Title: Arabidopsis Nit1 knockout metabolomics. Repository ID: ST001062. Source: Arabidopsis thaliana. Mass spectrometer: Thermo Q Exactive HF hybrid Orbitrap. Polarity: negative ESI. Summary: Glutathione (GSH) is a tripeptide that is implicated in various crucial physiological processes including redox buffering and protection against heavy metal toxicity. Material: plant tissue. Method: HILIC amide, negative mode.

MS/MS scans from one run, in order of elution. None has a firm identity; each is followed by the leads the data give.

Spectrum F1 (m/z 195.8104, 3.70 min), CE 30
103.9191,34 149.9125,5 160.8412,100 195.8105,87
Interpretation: Reads as inorganic or metal-containing ion. This scan alone may not settle the call. Confidence 0.78.

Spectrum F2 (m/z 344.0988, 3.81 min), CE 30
71.9475,4 113.8722,4 119.1586,4 136.0393,100(C7H6NO2-) 178.0494,4 279.8875,4
Interpretation: Tentative composition C14H18NO9-. This scan alone may not settle the call. Confidence 0.86.
Possible structures for C13H17NO7 [M+HCOO]- (probability): 20% NC(=O)c1ccc(OC2OC(CO)C(O)C(O)C2O)cc1; 8% anthraniloyl-O-glucose, Nc1ccccc1C(=O)OC1OC(CO)C(O)C(O)C1O; 8% NC(=O)c1cccc(OC2OC(CO)C(O)C(O)C2O)c1; 3% p-PAPA-Glc, Nc1ccc(C(=O)OC2OC(CO)C(O)C(O)C2O)cc1; 61% other

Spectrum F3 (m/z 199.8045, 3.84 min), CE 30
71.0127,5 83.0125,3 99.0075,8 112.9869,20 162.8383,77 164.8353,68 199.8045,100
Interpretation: Reads as inorganic or metal-containing ion. Confidence 0.80.

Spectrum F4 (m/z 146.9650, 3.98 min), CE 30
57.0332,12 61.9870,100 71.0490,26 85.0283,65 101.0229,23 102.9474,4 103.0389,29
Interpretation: Reads as inorganic or metal-containing ion. This scan alone may not settle the call. Confidence 0.76. The spectrum may be mixed.

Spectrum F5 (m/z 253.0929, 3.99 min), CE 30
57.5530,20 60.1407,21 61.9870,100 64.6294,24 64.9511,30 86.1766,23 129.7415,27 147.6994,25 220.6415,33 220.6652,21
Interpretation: Tentative composition C9H17O8-. This scan alone may not settle the call. Some main peaks are unassigned, so the spectrum may be mixed.

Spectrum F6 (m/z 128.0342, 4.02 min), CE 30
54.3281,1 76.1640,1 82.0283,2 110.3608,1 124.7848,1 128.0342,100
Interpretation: Composition C5H6NO3-; not identified further. This scan alone may not settle the call.

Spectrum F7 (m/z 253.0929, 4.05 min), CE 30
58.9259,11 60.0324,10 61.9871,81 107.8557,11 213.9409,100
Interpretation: Tentative composition C9H17O8-. This scan alone may not settle the call. Some main peaks are unassigned, so the spectrum may be mixed.

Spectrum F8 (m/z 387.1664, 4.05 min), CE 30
113.0232,4 163.1117,4 181.1228,28(C11H17O2-) 225.1130,100(C12H17O4-) 249.1147,3
Interpretation: C18H27O9-; most likely C18H28O9 as [M-H]-. No structure assigned. Confidence 0.77.

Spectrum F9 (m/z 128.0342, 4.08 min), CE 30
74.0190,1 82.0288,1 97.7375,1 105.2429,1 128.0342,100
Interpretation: Composition C5H6NO3-; not identified further. This scan alone may not settle the call.

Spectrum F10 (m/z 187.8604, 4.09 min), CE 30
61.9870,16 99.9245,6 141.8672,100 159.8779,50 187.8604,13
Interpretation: Reads as inorganic or metal-containing ion. Confidence 0.80.

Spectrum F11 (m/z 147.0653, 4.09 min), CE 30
57.0332,22(C3H5O- loss of C3H6O3) 61.9870,100 71.0489,37(C4H7O- loss of C2H4O3) 73.0281,8(C3H5O2- loss of C3H6O2) 83.9516,3 85.0283,97(C4H5O2- loss of C2H6O2) 101.0236,38(C4H5O3- loss of C2H6O) 101.0594,5(C5H9O2- loss of CH2O2) 102.9478,8 103.0389,51(C4H7O3- loss of C2H4O) 124.9324,3 147.0653,92(C6H11O4- (precursor))
Interpretation: Composition C6H11O4-; not identified further. Confidence 1.00.

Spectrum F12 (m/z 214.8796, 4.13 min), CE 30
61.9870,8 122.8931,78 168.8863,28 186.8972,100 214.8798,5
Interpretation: Reads as inorganic or metal-containing ion. Confidence 0.80.

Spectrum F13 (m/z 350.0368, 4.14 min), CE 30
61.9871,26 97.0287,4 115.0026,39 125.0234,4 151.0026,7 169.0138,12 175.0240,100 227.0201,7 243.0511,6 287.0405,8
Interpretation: Small ions: 115.0026 C4H3O4-. Candidate ion formulas, none certain: C12H16NO7S2- (97% of fragment height). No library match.

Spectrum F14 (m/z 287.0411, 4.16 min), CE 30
57.0332,4(C3H5O-) 59.0125,6(C2H3O2-) 69.0333,7(C4H5O-) 71.0126,10(C3H3O2-) 85.0283,4(C4H5O2-) 87.0075,7(C3H3O3-) 97.0282,6(C5H5O2-) 99.0076,5(C4H3O3-) 111.0076,12(C5H3O3-) 113.0232,13(C5H5O3-) 115.0025,62(C4H3O4-) 125.0234,11(C6H5O3-) 135.0288,6(C4H7O5-) 139.0027,16 141.0183,3 151.0028,6 153.0187,8(C7H5O4-) 169.0135,10(C7H5O5-) 171.0292,13(C7H7O5-) 175.0241,100(C6H7O6-) 183.0292,4
Interpretation: Tentative composition C11H11O9-. Confidence 0.76.

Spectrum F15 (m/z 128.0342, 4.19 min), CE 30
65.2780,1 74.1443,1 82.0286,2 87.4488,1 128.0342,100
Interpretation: Composition C5H6NO3-; not identified further. This scan alone may not settle the call.
